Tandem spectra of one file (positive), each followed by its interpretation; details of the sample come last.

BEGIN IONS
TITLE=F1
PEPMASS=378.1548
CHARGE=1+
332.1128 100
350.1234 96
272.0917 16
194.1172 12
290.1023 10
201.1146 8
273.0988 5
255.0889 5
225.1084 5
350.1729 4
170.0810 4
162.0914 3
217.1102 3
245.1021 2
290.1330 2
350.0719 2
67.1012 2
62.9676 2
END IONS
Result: Best ion formula, uncertain: C19H24NO7+. Retention 182 s.
Peaks: 194.1172 C11H16NO2+; 272.0917 C15H14NO4+; 290.1023 C15H16NO5+ (loss of C4H8O2); 332.1128 C17H18NO6+ (loss of C2H6O); 350.1234 C17H20NO7+ (loss of C2H4)

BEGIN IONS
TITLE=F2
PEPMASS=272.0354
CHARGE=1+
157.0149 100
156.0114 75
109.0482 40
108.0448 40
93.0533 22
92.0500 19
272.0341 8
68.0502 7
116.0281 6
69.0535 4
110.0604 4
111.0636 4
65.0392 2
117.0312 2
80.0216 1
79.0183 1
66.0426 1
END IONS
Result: Likely sulfamethizole, Cc1nnc(NS(=O)(=O)c2ccc(N)cc2)s1 (C9H10N4O2S2, [M+H]+). Class: Benzene and substituted derivatives. The selected precursor is its M+1 isotope peak. Retention 140 s.

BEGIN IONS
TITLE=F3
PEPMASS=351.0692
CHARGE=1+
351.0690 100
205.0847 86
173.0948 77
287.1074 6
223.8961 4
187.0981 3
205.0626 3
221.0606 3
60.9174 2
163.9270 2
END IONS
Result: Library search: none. Formula: undetermined. Retention 144 s.

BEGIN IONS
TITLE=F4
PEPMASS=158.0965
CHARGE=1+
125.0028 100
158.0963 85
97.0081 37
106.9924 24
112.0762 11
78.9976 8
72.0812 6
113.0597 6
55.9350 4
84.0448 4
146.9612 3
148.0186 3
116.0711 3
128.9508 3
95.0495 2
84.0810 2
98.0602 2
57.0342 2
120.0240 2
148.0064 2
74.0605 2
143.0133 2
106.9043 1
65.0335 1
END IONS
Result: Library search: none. Formula: undetermined. Retention 117 s.

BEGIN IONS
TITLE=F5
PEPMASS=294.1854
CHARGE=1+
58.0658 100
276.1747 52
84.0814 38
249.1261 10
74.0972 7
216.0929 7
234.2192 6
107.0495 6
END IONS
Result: Tentatively E-10-Hydroxyamitriptyline, CN(C)CCC=C1c2ccccc2CC(O)c2ccccc21 (C20H23NO, [M+H]+). Class: Dibenzocycloheptenes. Retention 195 s.
Possible structures for C20H23NO [M+H]+ (probability): 0.69 E-10-Hydroxyamitriptyline, CN(C)CCC=C1c2ccccc2CC(O)c2ccccc21; 0.07 CN(C)CCCC1(O)c2ccccc2C=Cc2ccccc21; 0.24 none of these
Peaks: 58.0658 C3H8N+; 74.0972 C4H12N+; 84.0814 C5H10N+; 107.0495 C7H7O+; 276.1747 C20H22N+ (loss of H2O)

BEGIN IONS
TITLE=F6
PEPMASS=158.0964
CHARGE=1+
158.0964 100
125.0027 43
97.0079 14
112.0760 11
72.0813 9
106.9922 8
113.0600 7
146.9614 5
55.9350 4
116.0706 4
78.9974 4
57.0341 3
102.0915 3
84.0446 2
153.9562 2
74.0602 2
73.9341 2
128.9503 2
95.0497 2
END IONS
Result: Best ion formula, uncertain: C11H12N+. This ion alone may not settle the call. Retention 216 s.

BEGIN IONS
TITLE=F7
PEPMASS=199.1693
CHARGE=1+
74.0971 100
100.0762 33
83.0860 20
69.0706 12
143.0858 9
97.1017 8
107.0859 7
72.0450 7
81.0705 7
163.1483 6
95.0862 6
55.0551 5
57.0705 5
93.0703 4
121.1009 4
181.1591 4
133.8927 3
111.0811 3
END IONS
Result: C12H23O2+; most likely C12H22O2 as [M+H]+. No structure assigned. Some main peaks are unassigned, so the spectrum may be mixed. Retention 263 s.

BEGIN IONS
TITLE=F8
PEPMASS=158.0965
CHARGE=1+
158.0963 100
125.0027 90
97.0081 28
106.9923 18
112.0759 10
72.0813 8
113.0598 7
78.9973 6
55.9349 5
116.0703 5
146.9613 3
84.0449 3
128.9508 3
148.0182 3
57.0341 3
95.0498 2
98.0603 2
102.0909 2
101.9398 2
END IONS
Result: Best ion formula, uncertain: C11H12N+. May be an in-source fragment. Some main peaks are unassigned, so the spectrum may be mixed. Retention 152 s.

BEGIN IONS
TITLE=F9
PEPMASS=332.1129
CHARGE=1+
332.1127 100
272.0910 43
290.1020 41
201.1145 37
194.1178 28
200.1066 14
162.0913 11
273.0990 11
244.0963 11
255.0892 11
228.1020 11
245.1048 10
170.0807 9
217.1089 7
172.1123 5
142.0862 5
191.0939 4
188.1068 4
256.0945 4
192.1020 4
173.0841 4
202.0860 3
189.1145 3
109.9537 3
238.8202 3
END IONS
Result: Best ion formula, uncertain: C17H18NO6+. Retention 182 s.
Peaks: 142.0862 C7H12NO2+; 162.0913 C10H12NO+; 170.0807 C8H12NO3+; 172.1123 C12H14N+; 188.1068 C12H14NO+; 191.0939 C11H13NO2+•; 192.1020 C11H14NO2+; 200.1066 C13H14NO+; 201.1145 C13H15NO+•; 202.0860 C12H12NO2+; 228.1020 C14H14NO2+; 245.1048 C14H15NO3+•; 255.0892 C15H13NO3+•; 290.1020 C15H16NO5+ (loss of C2H2O); 332.1127 C17H18NO6+ precursor

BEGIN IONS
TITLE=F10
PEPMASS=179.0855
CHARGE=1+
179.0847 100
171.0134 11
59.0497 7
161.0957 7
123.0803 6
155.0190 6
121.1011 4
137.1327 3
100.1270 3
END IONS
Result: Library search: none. Formula: undetermined. Low-mass fragments fit 59.0497 C3H7O+. Retention 214 s.

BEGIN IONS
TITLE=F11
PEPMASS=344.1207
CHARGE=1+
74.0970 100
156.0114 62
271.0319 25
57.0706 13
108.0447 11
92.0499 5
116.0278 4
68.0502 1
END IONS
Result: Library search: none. Formula: undetermined. Low-mass fragments fit 108.0447 C6H6NO+, 74.0970 C4H12N+. Retention 137 s.

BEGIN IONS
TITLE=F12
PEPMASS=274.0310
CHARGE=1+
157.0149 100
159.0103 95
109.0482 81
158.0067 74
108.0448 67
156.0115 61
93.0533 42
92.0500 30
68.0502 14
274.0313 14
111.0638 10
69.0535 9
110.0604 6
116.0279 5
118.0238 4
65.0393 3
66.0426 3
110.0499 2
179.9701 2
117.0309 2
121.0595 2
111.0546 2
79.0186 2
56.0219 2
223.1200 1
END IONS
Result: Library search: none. Formula: undetermined. Low-mass fragments fit 108.0448 C6H6NO+, 92.0500 C6H6N+. Retention 138 s.

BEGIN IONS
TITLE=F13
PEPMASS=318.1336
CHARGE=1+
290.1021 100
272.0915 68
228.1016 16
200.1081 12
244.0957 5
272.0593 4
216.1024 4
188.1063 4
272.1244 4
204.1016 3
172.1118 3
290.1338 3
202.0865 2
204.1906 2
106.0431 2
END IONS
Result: C17H20NO5+; most likely C17H19NO5 as [M+H]+. No structure assigned. Retention 233 s.
Peaks: 200.1081 C13H14NO+; 216.1024 C13H14NO2+; 228.1016 C14H14NO2+ (loss of C3H6O3); 272.0915 C15H14NO4+ (loss of C2H6O); 290.1021 C15H16NO5+ (loss of C2H4)

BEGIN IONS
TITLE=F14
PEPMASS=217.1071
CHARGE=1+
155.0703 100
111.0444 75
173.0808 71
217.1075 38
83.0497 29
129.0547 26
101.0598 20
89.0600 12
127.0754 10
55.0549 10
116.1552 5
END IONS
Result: Tentatively Lactone G (AA-DEG), O=C1CCCCC(=O)OCCOCCO1 (C10H16O5, [M+H]+). Retention 123 s.
Possible structures for C10H16O5 [M+H]+ (probability): 0.61 Lactone G (AA-DEG), O=C1CCCCC(=O)OCCOCCO1; 0.39 none of these
Peaks: 55.0549 C4H7+; 83.0497 C5H7O+; 89.0600 C4H9O2+; 101.0598 C5H9O2+; 111.0444 C6H7O2+; 127.0754 C7H11O2+ (loss of C3H6O3); 129.0547 C6H9O3+ (loss of C4H8O2); 155.0703 C8H11O3+ (loss of C2H6O2); 173.0808 C8H13O4+ (loss of C2H4O); 217.1075 C10H17O5+ precursor

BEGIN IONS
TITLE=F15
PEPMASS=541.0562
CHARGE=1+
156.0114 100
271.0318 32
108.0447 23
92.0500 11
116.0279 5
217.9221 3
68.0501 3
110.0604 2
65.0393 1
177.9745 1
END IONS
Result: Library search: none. Formula: undetermined. Low-mass fragments fit 108.0447 C6H6NO+, 92.0500 C6H6N+. Retention 137 s.

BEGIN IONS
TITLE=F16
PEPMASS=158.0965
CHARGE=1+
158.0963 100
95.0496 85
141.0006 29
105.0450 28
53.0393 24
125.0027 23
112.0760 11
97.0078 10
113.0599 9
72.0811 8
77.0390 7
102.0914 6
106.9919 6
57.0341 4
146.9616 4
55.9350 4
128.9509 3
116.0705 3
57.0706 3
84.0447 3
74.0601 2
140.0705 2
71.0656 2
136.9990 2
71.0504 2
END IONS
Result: Best ion formula, uncertain: C11H12N+. May be an in-source fragment. Some main peaks are unassigned, so the spectrum may be mixed. Retention 265 s.

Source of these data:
Acquired on: Q Exactive HF
Study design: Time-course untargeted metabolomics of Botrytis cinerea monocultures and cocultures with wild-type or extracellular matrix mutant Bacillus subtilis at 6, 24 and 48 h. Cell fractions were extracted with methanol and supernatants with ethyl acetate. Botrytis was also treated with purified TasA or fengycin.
Run type: pooled QC
Method: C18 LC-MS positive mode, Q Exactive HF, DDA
Dataset: Botrytis-Bacillus - Interaction
MassIVE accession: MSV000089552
